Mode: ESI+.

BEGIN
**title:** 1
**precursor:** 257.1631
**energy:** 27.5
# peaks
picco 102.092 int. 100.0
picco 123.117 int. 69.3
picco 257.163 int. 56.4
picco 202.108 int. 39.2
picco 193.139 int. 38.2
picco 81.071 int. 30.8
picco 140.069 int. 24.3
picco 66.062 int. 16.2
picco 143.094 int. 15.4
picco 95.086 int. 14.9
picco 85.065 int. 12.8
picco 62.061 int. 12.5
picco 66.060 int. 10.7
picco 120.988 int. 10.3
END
Small ions: 123.117 C9H15+, 102.092 C5H12NO+, 95.086 C7H11+, 85.065 C5H9O+, 81.071 C6H9+. No formula scored well. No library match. The spectrum may be mixed. Elutes at 1.7 min.

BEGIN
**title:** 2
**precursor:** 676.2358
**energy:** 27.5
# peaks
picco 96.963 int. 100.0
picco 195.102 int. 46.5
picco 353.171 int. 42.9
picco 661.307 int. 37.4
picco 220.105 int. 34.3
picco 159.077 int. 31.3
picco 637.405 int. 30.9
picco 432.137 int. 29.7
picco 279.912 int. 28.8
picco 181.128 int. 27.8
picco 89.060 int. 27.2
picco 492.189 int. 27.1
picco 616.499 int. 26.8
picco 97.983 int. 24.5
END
Small ions: 159.077 C6H11N2O3+, 89.060 C4H9O2+. No formula scored well. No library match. Elutes at 1.7 min.

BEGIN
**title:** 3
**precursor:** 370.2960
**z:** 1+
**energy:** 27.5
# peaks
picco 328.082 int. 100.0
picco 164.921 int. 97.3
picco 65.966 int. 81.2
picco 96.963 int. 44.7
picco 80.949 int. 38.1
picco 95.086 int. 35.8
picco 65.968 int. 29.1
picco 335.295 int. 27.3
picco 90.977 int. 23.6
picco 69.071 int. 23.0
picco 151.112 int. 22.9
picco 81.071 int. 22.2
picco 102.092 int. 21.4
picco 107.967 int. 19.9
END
Tentative composition C21H40NO4+. Some main peaks are unassigned, so the spectrum may be mixed. Elutes at 2.0 min.

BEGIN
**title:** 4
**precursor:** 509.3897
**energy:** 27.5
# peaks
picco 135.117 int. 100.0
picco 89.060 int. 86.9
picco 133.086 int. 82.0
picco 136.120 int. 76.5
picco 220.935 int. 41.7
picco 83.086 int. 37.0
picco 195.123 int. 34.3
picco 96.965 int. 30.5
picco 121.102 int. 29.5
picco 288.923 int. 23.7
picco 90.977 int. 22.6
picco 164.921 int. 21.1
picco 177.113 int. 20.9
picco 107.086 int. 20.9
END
Likely formula C26H50O8 ([M+NH4]+, ion C26H54NO8+). What was isolated is the M+1 isotope of that ion. Estimated probability 0.72. Elutes at 2.1 min.

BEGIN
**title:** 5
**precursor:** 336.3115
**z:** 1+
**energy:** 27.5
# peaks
picco 80.948 int. 100.0
picco 89.060 int. 78.3
picco 151.097 int. 59.3 "C6H15O4+ loss of C12H27N"
picco 164.921 int. 44.8
picco 71.086 int. 43.0 "C5H11+"
picco 96.962 int. 41.1
picco 123.117 int. 40.6 "C9H15+"
picco 85.102 int. 37.5 "C6H13+"
picco 133.086 int. 36.6
picco 96.965 int. 36.0
picco 95.086 int. 29.6 "C7H11+"
picco 149.118 int. 28.4 "C7H17O3+ loss of C11H25NO"
picco 139.992 int. 26.0
picco 109.101 int. 23.2 "C8H13+"
END
The ion is C18H42NO4+. Likely class: Organooxygen compounds. Estimated probability 0.98. Elutes at 2.2 min.

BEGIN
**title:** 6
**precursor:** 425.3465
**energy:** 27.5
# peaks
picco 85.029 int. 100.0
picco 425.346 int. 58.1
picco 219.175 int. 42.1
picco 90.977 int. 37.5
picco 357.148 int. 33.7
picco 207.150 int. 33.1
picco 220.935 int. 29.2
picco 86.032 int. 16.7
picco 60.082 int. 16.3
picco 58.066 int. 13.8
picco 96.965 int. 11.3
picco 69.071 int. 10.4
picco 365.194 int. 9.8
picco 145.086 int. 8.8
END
The ion is C25H46NO4+. Likely class: Fatty Acyls. What was isolated is the M+1 isotope of that ion. Estimated probability 0.98. The spectrum may be mixed. Elutes at 2.3 min.

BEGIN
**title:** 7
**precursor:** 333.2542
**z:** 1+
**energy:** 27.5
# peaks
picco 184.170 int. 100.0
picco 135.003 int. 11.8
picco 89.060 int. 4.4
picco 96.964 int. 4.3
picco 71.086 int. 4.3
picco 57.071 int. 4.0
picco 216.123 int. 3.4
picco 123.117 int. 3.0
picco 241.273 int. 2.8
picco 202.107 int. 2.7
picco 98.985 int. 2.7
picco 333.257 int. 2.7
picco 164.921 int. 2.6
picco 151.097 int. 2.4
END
Candidate ion formulas, none certain: C20H33N2O2+ 0.84. The first would be C20H32N2O2 as [M+H]+. Under C20H33N2O2+: fragment formulas: 184.170 C11H22NO+, 71.086 C5H11+. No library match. Elutes at 2.3 min.

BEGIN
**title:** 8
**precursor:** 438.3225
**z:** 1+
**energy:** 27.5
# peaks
picco 338.306 int. 100.0 "C21H40NO2+ loss of C4H4O3"
picco 133.086 int. 77.5
picco 89.060 int. 73.7
picco 281.248 int. 45.0 "C18H33O2+ loss of C7H11NO3"
picco 239.150 int. 25.2
picco 71.086 int. 18.2 "C5H11+"
picco 298.275 int. 16.9 "C18H36NO2+ loss of C7H8O3"
picco 57.071 int. 16.0 "C4H9+"
picco 62.061 int. 15.6 "C2H8NO+"
picco 149.118 int. 12.7 "C7H17O3+"
picco 96.965 int. 12.3
picco 164.921 int. 11.8
picco 236.178 int. 10.7 "C15H24O2+•"
picco 80.949 int. 9.9
END
Tentative composition C25H44NO5+. Another ion of the same compound would help confirm this. Estimated probability 0.77. The spectrum may be mixed. Elutes at 2.7 min.

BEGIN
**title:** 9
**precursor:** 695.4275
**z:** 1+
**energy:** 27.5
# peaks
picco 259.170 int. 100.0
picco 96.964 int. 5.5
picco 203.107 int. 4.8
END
Candidate ion formulas, none certain: C40H59N2O8+ 0.29. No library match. Elutes at 3.3 min.

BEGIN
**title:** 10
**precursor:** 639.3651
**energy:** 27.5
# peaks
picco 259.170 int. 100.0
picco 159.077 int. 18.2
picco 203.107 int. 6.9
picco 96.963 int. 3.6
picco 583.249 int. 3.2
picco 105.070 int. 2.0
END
Candidate ion formulas, none certain: C36H51N2O8+ 0.54. Under C36H51N2O8+: main product ions: 259.170 C17H23O2+, 203.107 C13H15O2+, 159.077 C6H11N2O3+. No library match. Elutes at 3.3 min.

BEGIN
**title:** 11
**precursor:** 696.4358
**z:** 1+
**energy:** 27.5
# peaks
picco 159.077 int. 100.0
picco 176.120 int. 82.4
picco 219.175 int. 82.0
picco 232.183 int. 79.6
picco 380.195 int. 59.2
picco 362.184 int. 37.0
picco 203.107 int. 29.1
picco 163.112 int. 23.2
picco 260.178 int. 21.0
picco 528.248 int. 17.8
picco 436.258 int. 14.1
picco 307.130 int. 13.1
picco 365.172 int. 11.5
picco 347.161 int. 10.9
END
Small ions: 163.112 C11H15O+, 159.077 C6H11N2O3+. No formula scored well. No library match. Elutes at 3.9 min.

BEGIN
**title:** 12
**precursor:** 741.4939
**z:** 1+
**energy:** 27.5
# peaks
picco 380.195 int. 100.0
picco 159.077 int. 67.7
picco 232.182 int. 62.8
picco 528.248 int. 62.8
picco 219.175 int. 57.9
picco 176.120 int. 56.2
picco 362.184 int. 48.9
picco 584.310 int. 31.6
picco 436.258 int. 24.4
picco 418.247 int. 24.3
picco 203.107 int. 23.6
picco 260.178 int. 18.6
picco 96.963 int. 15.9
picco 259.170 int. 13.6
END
Small ions: 159.077 C6H11N2O3+. No formula scored well. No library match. Elutes at 3.9 min.

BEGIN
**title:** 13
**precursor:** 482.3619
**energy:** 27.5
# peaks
picco 104.108 int. 100.0 "C5H14NO+"
picco 89.060 int. 44.2
picco 133.086 int. 37.4
picco 184.074 int. 14.7 "C5H15NO4P+"
picco 482.362 int. 10.0 "C24H53NO6P+ (precursor)"
picco 177.112 int. 9.7
picco 283.176 int. 9.0
picco 149.118 int. 8.5 "C7H17O3+"
picco 71.086 int. 6.5 "C5H11+"
picco 85.102 int. 5.9 "C6H13+"
picco 96.963 int. 4.1
picco 57.071 int. 3.9
picco 86.097 int. 3.8
picco 107.071 int. 3.5
END
Tentatively the lipid LPC O-16:0 (C24H52NO6P, [M+H]+). Estimated probability 0.65. The spectrum may be mixed. Elutes at 4.1 min.

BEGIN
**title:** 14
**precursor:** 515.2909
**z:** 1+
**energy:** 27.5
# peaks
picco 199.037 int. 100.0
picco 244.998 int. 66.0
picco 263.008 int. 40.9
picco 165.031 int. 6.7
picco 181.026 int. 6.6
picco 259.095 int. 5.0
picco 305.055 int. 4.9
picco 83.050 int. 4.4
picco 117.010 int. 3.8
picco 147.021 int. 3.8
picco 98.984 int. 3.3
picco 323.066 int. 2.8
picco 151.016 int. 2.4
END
Candidate ion formulas, none certain: C23H49O8P2+ 0.61. The first would be C23H48O8P2 as [M+H]+. Under C23H49O8P2+: assigned ions: 305.055 C8H19O8P2+, 263.008 C5H13O8P2+, 244.998 C5H11O7P2+, 181.026 C5H10O5P+, 165.031 C5H10O4P+, 83.050 C5H7O+. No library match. Elutes at 4.4 min.

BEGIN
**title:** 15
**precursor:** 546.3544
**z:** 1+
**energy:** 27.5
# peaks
picco 104.108 int. 100.0 "C5H14NO+"
picco 487.281 int. 82.0 "C23H45NaO7P+ loss of C3H9N"
picco 146.982 int. 21.8 "C2H5NaO4P+"
picco 86.097 int. 15.6 "C5H12N+"
picco 341.306 int. 12.2 "C21H41O3+"
picco 216.923 int. 3.0
picco 443.254 int. 2.9
picco 96.964 int. 2.7
picco 71.086 int. 2.3
picco 546.353 int. 2.1 "C26H54NNaO7P+ (precursor)"
END
Likely formula C26H54NO7P ([M+Na]+, ion C26H54NNaO7P+). Likely class: Glycerophospholipids. Estimated probability 0.96. Elutes at 4.6 min.

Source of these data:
Sample origin: Homo sapiens
Instrument: Thermo Q Exactive Orbitrap
Material: adipose tissue
Clinical group: healthy
Extract: acetonitrile phase (polar lipids)
This injection: sample source: Abdominal WAT; chromatography: Reversed phase; Thermo Accucore C18 (150 x 2.1mm,2.6um); extraction phase: ACN
Study: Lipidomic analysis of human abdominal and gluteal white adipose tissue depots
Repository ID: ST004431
